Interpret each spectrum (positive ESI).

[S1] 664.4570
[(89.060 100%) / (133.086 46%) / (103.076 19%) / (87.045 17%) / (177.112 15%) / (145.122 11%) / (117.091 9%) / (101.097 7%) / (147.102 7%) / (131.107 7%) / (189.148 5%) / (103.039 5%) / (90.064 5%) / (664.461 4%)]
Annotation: Low-mass fragments fit 147.102 C7H15O3+, 145.122 C8H17O2+, 131.107 C7H15O2+, 117.091 C6H13O2+, 103.076 C5H11O2+, 103.039 C4H7O3+, 101.097 C6H13O+, 89.060 C4H9O2+, 87.045 C4H7O2+. Commonly read as 89.060 (polyethylene glycol unit), though other structures fit. No formula scored well. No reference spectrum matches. tR 213 s.

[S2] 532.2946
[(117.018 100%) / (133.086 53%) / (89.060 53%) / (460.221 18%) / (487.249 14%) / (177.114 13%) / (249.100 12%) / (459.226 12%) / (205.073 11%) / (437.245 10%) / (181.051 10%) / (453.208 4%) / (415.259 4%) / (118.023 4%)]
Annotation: Best ion formula, uncertain: C22H46NO13+. This spectrum alone may not be enough to confirm it. (p = 0.51). tR 124 s.
Annotated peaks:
89.060 = C4H9O2+
117.018 = C4H5O4+
177.114 = C11H15NO+•
205.073 = C11H11NO3+•
249.100 = C13H15NO4+•

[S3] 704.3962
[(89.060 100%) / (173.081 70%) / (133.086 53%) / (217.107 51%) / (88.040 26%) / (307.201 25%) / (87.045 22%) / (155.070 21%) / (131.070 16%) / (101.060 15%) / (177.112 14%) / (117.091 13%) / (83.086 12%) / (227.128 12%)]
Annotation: Low-mass fragments fit 131.070 C6H11O3+, 117.091 C6H13O2+, 101.060 C5H9O2+, 89.060 C4H9O2+, 88.040 C3H6NO2+, 87.045 C4H7O2+, 83.086 C6H11+. Commonly read as 89.060 (polyethylene glycol unit), though other structures fit. No formula scored well. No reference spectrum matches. tR 271 s.

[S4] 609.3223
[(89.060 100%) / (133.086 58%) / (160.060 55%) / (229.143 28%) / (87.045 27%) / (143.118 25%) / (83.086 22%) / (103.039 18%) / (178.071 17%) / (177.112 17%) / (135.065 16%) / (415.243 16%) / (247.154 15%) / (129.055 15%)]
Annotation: Low-mass fragments fit 129.055 C6H9O3+, 103.039 C4H7O3+, 89.060 C4H9O2+, 87.045 C4H7O2+, 83.086 C6H11+. Commonly read as 89.060 (polyethylene glycol unit), though other structures fit. No formula scored well. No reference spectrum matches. tR 237 s.

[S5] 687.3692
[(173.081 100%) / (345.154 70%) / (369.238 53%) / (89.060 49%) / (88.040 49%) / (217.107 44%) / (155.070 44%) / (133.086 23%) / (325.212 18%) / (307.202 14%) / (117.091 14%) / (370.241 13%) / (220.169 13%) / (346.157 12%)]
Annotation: Low-mass fragments fit 117.091 C6H13O2+, 89.060 C4H9O2+, 88.040 C3H6NO2+. Commonly read as 89.060 (polyethylene glycol unit), though other structures fit. Tentative formulas, best first: C33H55N2O13+ (score 0.11, explains 100%). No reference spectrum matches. tR 267 s.

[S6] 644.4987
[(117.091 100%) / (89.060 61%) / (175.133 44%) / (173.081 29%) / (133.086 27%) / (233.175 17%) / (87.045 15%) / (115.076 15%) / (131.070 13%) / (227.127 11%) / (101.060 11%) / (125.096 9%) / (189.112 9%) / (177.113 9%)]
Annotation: Low-mass fragments fit 131.070 C6H11O3+, 125.096 C8H13O+, 117.091 C6H13O2+, 115.076 C6H11O2+, 101.060 C5H9O2+, 89.060 C4H9O2+, 87.045 C4H7O2+. Commonly read as 89.060 (polyethylene glycol unit), though other structures fit. No formula scored well. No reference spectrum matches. tR 270 s.

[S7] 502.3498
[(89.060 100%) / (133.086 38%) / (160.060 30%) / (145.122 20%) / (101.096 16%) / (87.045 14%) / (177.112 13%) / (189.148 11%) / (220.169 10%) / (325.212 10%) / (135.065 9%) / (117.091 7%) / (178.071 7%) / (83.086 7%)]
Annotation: Low-mass fragments fit 145.122 C8H17O2+, 117.091 C6H13O2+, 101.096 C6H13O+, 89.060 C4H9O2+, 87.045 C4H7O2+, 83.086 C6H11+. Commonly read as 89.060 (polyethylene glycol unit), though other structures fit. No formula scored well. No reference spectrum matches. tR 213 s.

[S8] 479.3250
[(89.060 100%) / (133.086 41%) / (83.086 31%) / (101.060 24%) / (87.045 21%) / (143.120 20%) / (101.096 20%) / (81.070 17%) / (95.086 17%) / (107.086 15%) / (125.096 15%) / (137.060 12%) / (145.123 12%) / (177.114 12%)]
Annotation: Low-mass fragments fit 145.123 C8H17O2+, 125.096 C8H13O+, 107.086 C8H11+, 101.096 C6H13O+, 101.060 C5H9O2+, 95.086 C7H11+, 89.060 C4H9O2+, 87.045 C4H7O2+, 83.086 C6H11+, 81.070 C6H9+. Commonly read as 89.060 (polyethylene glycol unit), though other structures fit. No formula scored well. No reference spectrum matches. tR 256 s.

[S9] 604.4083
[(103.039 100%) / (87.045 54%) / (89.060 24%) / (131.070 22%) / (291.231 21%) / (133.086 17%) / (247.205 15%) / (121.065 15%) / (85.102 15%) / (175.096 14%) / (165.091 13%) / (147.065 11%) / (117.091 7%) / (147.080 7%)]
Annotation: Tentatively CCCCCCCCCc1ccc(OCCOCCOCCOCCOCCOCCOCCOCC(=O)O)cc1 or a related isomer (C31H54O10, [M+NH4]+). Class: Phenol ethers. (p = 0.52). tR 325 s.
Annotated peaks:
85.102 = C6H13+
87.045 = C4H7O2+
89.060 = C4H9O2+
103.039 = C4H7O3+
117.091 = C6H13O2+
121.065 = C8H9O+
131.070 = C6H11O3+
147.065 = C6H11O4+
147.080 = C10H11O+
165.091 = C10H13O2+
175.096 = C8H15O4+
247.205 = C17H27O+
291.231 = C19H31O2+
Ranked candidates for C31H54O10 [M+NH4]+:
CCCCCCCCCc1ccc(OCCOCCOCCOCCOCCOCCOCCOCC(=O)O)cc1: 0.39
CCC(C)CCC(CC)c1ccc(OCCOCCOCCOCCOCCOCCOCCOCC(=O)O)cc1: 0.05
CCCCCCC(C)(C)c1ccc(OCCOCCOCCOCCOCCOCCOCCOCC(=O)O)cc1 (in silico): 0.03
other: 0.53

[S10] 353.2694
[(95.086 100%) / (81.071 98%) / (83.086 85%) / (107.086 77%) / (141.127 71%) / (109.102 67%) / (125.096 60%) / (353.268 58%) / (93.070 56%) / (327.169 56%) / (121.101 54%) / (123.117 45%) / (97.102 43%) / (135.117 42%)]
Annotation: Tentatively the lipid MG 18:2;O (C21H38O5, [M+H-H2O]+). (p = 0.52). tR 281 s.
Annotated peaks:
81.071 = C6H9+
83.086 = C6H11+
93.070 = C7H9+
95.086 = C7H11+
97.102 = C7H13+
107.086 = C8H11+
109.102 = C8H13+
121.101 = C9H13+
123.117 = C9H15+
125.096 = C8H13O+
135.117 = C10H15+
141.127 = C9H17O+
353.268 = precursor

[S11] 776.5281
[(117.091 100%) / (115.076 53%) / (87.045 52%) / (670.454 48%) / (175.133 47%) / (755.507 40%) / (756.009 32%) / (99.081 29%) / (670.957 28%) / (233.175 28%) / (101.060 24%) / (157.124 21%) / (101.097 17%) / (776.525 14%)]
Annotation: Low-mass fragments fit 117.091 C6H13O2+, 115.076 C6H11O2+, 101.060 C5H9O2+, 99.081 C6H11O+, 87.045 C4H7O2+. No formula scored well. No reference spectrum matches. tR 456 s.

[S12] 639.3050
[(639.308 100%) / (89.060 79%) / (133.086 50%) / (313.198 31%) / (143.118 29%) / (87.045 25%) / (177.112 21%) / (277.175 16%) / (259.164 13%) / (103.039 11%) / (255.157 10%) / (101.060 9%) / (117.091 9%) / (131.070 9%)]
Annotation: Low-mass fragments fit 143.118 C7H15N2O+, 117.091 C6H13O2+, 103.039 C4H7O3+, 101.060 C5H9O2+, 89.060 C4H9O2+, 87.045 C4H7O2+. Commonly read as 89.060 (polyethylene glycol unit), though other structures fit. No formula scored well. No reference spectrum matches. tR 236 s.

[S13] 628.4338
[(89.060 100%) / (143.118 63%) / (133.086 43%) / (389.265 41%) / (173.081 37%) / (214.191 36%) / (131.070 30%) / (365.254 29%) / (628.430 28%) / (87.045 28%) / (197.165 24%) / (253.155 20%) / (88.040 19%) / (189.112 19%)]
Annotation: Low-mass fragments fit 131.070 C6H11O3+, 89.060 C4H9O2+, 88.040 C3H6NO2+, 87.045 C4H7O2+. Commonly read as 89.060 (polyethylene glycol unit), though other structures fit. No formula scored well. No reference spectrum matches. tR 264 s.

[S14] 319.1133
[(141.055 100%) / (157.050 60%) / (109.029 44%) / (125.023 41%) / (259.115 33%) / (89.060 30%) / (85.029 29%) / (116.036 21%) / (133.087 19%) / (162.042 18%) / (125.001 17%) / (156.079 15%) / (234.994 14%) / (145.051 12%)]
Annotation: Ion C10H24O9P+, likely [M+H]+ of C10H23O9P; structure open. (p = 0.76). tR 36 s.
Annotated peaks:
85.029 = C4H5O2+
89.060 = C4H9O2+
109.029 = C6H5O2+
125.023 = C6H5O3+
141.055 = C7H9O3+
157.050 = C7H9O4+
Ranked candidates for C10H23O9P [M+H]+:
O=P(O)(O)OCCOCCOCCOCCOCCO (in silico): 0.21
other: 0.79

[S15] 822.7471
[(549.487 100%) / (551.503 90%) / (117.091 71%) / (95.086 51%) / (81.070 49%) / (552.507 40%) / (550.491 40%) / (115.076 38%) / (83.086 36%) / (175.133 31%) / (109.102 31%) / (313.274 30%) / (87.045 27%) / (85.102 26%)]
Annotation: Best ion formula, uncertain: C51H98NO6+. tR 431 s.

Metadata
Sample origin: Homo sapiens
Acquired on: Q Exactive
Study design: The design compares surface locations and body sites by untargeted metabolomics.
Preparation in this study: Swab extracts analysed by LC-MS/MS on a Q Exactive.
Run details: material: skin swab; area: left
Project: MS Human habitat Group 3
